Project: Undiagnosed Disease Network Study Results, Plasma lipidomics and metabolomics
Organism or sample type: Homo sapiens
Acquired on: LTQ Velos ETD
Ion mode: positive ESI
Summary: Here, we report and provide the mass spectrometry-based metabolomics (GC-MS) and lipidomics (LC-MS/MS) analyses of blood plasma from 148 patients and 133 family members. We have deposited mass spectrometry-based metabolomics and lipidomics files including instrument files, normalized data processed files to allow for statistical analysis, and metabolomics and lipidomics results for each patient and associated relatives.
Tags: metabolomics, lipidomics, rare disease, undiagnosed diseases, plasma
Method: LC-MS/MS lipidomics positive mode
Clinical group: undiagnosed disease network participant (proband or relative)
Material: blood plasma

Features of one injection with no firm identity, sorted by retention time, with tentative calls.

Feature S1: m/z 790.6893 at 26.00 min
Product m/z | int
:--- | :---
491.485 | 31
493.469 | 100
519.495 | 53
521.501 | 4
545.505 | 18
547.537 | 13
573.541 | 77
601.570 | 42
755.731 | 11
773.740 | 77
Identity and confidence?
Composition C49H92NO6+; not identified further. A better scan would help confirm this.

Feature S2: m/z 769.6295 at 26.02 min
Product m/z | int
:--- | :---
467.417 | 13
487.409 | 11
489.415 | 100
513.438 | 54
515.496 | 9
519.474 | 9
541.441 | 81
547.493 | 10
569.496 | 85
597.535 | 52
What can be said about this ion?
Composition C47H86NaO6+; not identified further. A better scan would help confirm this.

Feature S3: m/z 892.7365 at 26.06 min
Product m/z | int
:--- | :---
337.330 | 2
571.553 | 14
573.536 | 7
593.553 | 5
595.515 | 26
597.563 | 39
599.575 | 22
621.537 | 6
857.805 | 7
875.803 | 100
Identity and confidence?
Tentative composition C57H98NO6+.

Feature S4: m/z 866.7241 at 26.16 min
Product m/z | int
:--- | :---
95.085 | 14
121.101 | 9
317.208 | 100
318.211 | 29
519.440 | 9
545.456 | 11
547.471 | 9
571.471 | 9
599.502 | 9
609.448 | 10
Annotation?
Composition C55H96NO6+; not identified further.

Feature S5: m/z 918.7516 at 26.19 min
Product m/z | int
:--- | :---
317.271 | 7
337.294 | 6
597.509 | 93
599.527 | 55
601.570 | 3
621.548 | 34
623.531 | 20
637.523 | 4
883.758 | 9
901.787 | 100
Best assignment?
Tentative composition C59H100NO6+. Likely class: Glycerolipids. (p = 0.87).
Annotated peaks: 621.548: C42H71NO2+•; 599.527: C39H69NO3+•

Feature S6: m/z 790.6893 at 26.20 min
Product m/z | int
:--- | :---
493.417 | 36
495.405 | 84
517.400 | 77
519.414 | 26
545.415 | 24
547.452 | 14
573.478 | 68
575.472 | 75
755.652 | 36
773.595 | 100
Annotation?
Tentative composition C49H92NO6+.

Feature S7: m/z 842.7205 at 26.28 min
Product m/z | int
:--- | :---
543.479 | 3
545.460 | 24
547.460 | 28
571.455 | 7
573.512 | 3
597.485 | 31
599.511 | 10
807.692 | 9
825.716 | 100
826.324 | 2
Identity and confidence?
Tentative composition C53H96NO6+. (p = 0.90).
Annotated peaks: 825.716: C53H95NO5+•; 597.485: C39H65O4+

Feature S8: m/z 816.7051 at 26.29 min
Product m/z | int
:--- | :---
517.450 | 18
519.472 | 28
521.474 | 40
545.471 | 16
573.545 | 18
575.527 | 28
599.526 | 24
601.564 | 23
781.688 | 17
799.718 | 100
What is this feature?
Tentative composition C51H94NO6+.

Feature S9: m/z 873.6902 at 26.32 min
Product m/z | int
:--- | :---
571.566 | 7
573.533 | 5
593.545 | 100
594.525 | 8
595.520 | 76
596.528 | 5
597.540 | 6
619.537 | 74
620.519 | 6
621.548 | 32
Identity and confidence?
Ion C55H94NaO6+, likely [M+Na]+ of C55H94O6; structure open. Likely class: Glycerolipids. A better scan would help confirm this. (p = 0.82).
Annotated peaks: 593.545: C36H74NaO4+; 571.566: C36H75O4+

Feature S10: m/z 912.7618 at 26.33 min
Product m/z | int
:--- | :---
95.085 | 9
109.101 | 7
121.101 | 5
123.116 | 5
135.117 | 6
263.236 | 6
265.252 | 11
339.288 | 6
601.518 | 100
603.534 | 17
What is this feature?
Tentative composition C57H102NO7+.
Annotated peaks: 603.534: C39H71O4+; 601.518: C39H69O4+; 339.288: C21H39O3+; 265.252: C18H33O+; 263.236: C18H31O+; 135.117: C10H15+; 123.116: C9H15+; 121.101: C9H13+; 109.101: C8H13+; 95.085: C7H11+

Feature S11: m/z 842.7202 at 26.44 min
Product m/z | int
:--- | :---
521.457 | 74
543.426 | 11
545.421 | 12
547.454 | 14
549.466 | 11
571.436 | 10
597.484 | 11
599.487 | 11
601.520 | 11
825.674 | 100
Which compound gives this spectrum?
Composition C53H96NO6+; not identified further.

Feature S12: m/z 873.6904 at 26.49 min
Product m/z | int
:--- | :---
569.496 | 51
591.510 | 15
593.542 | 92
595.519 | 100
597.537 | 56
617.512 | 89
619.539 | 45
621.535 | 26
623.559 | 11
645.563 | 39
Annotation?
Ion C55H94NaO6+, likely [M+Na]+ of C55H94O6; structure open. Likely class: Glycerolipids. A better scan would help confirm this. (p = 0.87).
Annotated peaks: 619.539: C41H72NaO2+

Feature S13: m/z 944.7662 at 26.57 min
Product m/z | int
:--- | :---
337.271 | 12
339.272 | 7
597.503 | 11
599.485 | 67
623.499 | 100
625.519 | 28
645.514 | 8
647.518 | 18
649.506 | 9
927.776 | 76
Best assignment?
Composition C61H102NO6+; not identified further.

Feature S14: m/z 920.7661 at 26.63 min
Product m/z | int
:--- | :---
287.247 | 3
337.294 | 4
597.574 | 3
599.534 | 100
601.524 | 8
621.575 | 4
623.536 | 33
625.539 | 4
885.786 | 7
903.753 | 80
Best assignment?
Tentative composition C59H102NO6+. A better scan would help confirm this.

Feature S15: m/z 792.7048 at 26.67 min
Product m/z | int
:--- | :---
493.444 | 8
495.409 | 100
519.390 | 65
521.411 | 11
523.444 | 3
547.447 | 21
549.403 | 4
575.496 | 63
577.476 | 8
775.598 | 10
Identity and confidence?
Tentative composition C49H94NO6+.

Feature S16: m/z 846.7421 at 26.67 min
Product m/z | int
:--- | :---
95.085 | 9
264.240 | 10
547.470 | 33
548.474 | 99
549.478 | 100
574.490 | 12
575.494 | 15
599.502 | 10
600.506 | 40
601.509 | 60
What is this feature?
Composition C53H98NO6+; not identified further. The selected precursor is its M+2 isotope peak.

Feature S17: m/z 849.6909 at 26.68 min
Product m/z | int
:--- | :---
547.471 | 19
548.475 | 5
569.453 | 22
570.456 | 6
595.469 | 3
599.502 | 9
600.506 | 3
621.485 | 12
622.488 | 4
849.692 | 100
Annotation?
Tentative composition C53H94NaO6+.
Annotated peaks: 849.692: precursor; 621.485: C39H66NaO4+; 599.502: C39H67O4+; 547.471: C35H63O4+

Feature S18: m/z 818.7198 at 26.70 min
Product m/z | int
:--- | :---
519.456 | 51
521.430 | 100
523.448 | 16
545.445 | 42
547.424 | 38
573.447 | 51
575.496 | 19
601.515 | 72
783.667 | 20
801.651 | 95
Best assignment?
Composition C51H96NO6+; not identified further. Much of the strong signal is not assigned to this ion.

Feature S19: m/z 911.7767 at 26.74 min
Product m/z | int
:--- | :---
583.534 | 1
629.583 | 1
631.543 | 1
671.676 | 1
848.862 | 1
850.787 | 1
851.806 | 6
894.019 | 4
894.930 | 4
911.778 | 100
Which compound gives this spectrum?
Tentative composition C57H103N2O6+. This ion alone may not settle the call.

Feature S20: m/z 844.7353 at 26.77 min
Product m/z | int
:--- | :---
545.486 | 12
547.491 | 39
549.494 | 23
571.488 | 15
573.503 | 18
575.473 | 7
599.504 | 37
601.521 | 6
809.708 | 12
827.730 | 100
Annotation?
Composition C53H98NO6+; not identified further.

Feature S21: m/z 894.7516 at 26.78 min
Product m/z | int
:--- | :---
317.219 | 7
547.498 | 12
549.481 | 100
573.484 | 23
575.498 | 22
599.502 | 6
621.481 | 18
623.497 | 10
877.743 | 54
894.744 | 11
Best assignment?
Composition C57H100NO6+; not identified further.

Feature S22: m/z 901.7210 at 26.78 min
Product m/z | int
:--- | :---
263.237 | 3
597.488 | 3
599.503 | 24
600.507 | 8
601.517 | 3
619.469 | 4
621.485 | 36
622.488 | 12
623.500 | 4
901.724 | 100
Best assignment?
Tentative composition C57H98NaO6+.
Annotated peaks: 901.724: precursor; 601.517: C39H69O4+; 599.503: C39H67O4+; 597.488: C39H65O4+; 263.237: C18H31O+

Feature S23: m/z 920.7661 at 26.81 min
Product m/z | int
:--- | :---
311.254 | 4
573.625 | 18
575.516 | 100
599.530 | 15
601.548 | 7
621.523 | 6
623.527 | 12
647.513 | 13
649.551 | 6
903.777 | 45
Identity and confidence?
Tentative composition C59H102NO6+.
Annotated peaks: 623.527: C41H69NO3+•; 621.523: C42H69O3+; 575.516: C41H67O+

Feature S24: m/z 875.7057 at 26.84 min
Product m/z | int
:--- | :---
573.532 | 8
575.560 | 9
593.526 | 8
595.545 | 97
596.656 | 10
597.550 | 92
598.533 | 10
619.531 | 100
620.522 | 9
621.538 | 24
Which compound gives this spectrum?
Composition C55H96NaO6+; not identified further. A better scan would help confirm this.

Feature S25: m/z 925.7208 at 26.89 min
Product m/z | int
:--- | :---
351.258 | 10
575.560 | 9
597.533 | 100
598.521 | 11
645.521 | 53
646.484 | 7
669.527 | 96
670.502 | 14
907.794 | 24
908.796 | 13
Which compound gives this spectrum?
Composition C59H98NaO6+; not identified further. A better scan would help confirm this.

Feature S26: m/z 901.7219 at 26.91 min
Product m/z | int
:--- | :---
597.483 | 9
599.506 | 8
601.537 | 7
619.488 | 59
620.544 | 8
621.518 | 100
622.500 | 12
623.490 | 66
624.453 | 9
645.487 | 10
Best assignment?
Ion C57H98NaO6+, likely [M+Na]+ of C57H98O6; structure open. Likely class: Glycerolipids. A better scan would help confirm this. (p = 0.92).
Annotated peaks: 621.518: C40H70NaO3+; 619.488: C36H68NaO6+; 601.537: C36H73O6+; 597.483: C37H66NaO4+

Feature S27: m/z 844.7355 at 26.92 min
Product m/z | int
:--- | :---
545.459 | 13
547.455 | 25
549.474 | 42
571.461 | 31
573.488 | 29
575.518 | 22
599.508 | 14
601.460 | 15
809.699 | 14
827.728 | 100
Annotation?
Composition C53H98NO6+; not identified further.

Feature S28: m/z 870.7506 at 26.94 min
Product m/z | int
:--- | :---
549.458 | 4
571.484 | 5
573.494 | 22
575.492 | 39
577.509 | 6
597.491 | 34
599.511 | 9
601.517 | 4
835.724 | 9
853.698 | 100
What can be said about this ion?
Composition C55H100NO6+; not identified further. A better scan would help confirm this. Much of the strong signal is not assigned to this ion.

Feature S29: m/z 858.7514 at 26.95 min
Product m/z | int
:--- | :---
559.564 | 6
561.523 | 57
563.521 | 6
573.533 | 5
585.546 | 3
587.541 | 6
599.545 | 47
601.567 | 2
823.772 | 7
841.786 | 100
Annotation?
Tentative composition C54H100NO6+. (p = 0.63).
Annotated peaks: 561.523: C37H69O3+

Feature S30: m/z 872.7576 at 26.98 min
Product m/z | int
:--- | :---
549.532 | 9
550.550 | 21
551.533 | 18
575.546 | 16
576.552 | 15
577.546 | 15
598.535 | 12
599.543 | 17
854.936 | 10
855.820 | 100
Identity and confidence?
Composition C55H100NO6+; not identified further. The selected precursor is its M+2 isotope peak.

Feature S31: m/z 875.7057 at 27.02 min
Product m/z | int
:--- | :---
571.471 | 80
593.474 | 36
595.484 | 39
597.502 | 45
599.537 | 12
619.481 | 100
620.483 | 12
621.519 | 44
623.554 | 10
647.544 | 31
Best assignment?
Composition C55H96NaO6+; not identified further. A better scan would help confirm this.

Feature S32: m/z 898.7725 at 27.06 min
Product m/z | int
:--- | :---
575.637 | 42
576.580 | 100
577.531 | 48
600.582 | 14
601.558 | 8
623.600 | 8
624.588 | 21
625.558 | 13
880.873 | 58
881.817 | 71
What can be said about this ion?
Tentative composition C57H102NO6+. The selected precursor is its M+2 isotope peak.

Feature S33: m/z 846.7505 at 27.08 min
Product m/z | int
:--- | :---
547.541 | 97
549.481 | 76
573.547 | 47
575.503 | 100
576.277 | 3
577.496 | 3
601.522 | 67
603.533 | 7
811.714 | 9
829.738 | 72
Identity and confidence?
Composition C53H100NO6+; not identified further.

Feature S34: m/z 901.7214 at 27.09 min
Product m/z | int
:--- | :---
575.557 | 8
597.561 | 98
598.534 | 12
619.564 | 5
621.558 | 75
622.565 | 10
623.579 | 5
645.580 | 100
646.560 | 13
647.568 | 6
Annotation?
Ion C57H98NaO6+, likely [M+Na]+ of C57H98O6; structure open. Likely class: Glycerolipids. A better scan would help confirm this. (p = 0.91).
Annotated peaks: 597.561: C41H73O2+
